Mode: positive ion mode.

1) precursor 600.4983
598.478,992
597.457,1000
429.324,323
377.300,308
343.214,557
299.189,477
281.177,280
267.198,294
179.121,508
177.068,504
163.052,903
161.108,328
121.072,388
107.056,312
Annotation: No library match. No confident formula. RT = 632 s

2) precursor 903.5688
903.568,964 C55H75N4O7+ precursor
886.560,192 C55H74N4O6+•
885.558,264
626.269,400
625.267,1000 C35H37N4O7+
624.259,87
607.254,206 C35H35N4O6+
581.275,102 C34H37N4O5+
566.248,100
565.244,310 C33H33N4O5+
539.257,94
538.256,311 C29H36N3O7+
537.249,182 C32H33N4O4+
503.242,97
Annotation: Tentatively C=Cc1c(C)c2cc3nc(c4c5nc(cc6[nH]c(cc1[nH]2)c(C)c6CC)C(C)=C5C(=O)OC4(O)C(=O)OC)C(CCC(=O)OCC=C(C)CCCC(C)CCCC(C)CCCC(C)C)C3C or a related isomer (C55H74N4O7, [M+H]+). A better scan would help confirm this. RT = 637 s.
Ranked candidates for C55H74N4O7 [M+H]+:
0.56 C=Cc1c(C)c2cc3nc(c4c5nc(cc6[nH]c(cc1[nH]2)c(C)c6CC)C(C)=C5C(=O)OC4(O)C(=O)OC)C(CCC(=O)OCC=C(C)CCCC(C)CCCC(C)CCCC(C)C)C3C
0.44 none of these

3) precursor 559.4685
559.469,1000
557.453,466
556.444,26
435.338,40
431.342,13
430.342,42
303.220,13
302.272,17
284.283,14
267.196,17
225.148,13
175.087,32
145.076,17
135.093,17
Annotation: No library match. Ranked ion formulas (unconfirmed): C31H63N2O6+ (66% of fragment height). RT = 637 s

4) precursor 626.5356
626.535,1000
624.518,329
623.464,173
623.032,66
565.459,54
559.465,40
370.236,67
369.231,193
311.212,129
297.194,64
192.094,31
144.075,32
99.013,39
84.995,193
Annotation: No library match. No confident formula. RT = 640 s

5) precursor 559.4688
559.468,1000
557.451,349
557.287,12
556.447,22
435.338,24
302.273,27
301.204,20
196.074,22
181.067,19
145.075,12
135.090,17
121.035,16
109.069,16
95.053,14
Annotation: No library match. Ranked ion formulas (unconfirmed): C31H63N2O6+ (37% of fragment height). If right, neutral C31H62N2O6, [M+H]+. RT = 642 s

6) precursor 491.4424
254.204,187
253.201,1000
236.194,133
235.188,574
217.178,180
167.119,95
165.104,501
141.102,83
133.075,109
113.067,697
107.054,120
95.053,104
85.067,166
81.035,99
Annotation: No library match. No confident formula. Fragments with one fitting formula: 141.102 C7H13N2O+. RT = 646 s

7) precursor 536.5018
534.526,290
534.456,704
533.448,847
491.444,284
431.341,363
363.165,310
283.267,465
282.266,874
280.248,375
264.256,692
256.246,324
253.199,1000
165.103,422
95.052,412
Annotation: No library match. No confident formula. Neutral losses: C2H7N to 491.444. Fragments with one fitting formula: 165.103 C9H13N2O+. RT = 648 s

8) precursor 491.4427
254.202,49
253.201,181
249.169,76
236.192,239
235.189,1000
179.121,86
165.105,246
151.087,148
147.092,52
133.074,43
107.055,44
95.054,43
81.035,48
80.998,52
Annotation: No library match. No confident formula. Fragments with one fitting formula: 151.087 C8H11N2O+. RT = 651 s

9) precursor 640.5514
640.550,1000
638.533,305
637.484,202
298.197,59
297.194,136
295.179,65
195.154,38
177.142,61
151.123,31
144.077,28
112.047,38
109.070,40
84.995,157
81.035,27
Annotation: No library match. No confident formula. Fragments with one fitting formula: 151.123 C9H15N2+, 144.077 C5H10N3O2+. RT = 656 s

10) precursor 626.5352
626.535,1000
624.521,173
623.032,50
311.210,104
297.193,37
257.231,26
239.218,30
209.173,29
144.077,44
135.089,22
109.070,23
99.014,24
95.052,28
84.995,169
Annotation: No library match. No confident formula. Fragments with one fitting formula: 144.077 C5H10N3O2+. RT = 659 s

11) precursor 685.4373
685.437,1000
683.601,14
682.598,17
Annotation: Ion formula C42H63NaO4P+; adduct and structure open. Another ion of the same compound would help confirm this. RT = 663 s

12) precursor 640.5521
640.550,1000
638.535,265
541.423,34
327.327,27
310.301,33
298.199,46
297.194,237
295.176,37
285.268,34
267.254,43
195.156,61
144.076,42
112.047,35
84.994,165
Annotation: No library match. No confident formula. Fragments with one fitting formula: 144.076 C5H10N3O2+. RT = 666 s

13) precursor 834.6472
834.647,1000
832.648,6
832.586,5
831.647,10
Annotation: Tentative composition C47H89NNaO9+. Another ion of the same compound would help confirm this. RT = 670 s

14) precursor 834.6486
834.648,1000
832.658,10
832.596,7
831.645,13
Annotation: Tentative composition C47H89NNaO9+. Another ion of the same compound would help confirm this. RT = 672 s

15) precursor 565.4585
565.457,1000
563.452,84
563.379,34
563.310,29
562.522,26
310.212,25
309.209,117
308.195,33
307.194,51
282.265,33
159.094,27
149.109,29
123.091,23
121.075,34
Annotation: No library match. No confident formula. Fragments with one fitting formula: 123.091 C7H11N2+. RT = 673 s

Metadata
Sample origin: Sarcophyton glaucum
Mass spectrometer: maXis
Preparation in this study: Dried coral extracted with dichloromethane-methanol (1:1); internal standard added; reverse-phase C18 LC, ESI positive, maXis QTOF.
This injection: genotype: clade D; material: soft coral tissue, dried; extract: dichloromethane-methanol (1:1); method: C18 reverse phase, ESI positive, maXis; latitude and longitude as deposited: 7.27 N, 134.53 E
Dataset: Sarcophyton coral samples from Palau
